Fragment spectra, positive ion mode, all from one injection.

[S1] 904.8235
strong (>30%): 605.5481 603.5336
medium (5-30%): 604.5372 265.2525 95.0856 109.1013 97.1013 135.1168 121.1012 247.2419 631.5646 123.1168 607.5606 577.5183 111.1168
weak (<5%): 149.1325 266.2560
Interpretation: Ion formula probably C57H108NO6+. Retention time: 4391 s.

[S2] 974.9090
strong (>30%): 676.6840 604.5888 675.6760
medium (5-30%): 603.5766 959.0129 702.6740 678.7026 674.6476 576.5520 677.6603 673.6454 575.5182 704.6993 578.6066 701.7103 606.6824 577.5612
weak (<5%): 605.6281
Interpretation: Ion formula probably C62H120NO6+. Retention time: 4397 s.

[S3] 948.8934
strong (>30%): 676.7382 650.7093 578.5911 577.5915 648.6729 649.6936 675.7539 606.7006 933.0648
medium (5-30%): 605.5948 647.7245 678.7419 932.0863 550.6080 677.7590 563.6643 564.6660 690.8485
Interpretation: Ion formula probably C60H118NO6+. Retention time: 4398 s.

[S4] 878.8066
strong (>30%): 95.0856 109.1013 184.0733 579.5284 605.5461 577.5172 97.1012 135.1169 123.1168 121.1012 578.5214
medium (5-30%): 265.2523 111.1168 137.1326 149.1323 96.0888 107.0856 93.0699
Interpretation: Low-mass fragments fit 149.1323 C11H17+, 137.1326 C10H17+, 135.1169 C10H15+, 123.1168 C9H15+, 121.1012 C9H13+, 111.1168 C8H15+, 109.1013 C8H13+, 107.0856 C8H11+, 97.1012 C7H13+, 95.0856 C7H11+, 93.0699 C7H9+. No formula scored well. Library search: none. Retention time: 4398 s.

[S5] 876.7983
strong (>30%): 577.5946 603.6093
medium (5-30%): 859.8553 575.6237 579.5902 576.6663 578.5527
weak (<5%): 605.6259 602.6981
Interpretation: Ion formula C55H106NO6+; adduct and structure open. This scan alone may not settle the call. Retention time: 4403 s.

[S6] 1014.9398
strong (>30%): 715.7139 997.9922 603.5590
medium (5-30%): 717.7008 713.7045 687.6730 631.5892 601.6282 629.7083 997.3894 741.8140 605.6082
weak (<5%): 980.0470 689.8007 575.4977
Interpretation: Ion formula probably C65H124NO6+. Retention time: 4410 s.

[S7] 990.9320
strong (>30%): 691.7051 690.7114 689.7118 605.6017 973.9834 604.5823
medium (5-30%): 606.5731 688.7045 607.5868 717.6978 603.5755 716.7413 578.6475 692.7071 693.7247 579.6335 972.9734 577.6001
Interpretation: Ion formula probably C63H122NO6+. The selected precursor is its M+2 isotope peak. Retention time: 4411 s.

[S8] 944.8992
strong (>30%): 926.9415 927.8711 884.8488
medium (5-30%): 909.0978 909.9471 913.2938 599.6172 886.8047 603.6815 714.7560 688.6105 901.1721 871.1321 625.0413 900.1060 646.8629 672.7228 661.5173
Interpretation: Ion formula probably C61H118NO5+. Retention time: 4413 s.

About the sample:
Source: Mus musculus
Instrument: LTQ Orbitrap Velos Pro
Preparation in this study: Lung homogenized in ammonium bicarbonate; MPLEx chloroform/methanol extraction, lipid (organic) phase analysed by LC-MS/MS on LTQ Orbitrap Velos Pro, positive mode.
Sample: method: lipidomics LC-MS/MS positive mode, LTQ Orbitrap Velos Pro; treatment: mock inoculation (PBS); time: 1 days; material: lung
Study: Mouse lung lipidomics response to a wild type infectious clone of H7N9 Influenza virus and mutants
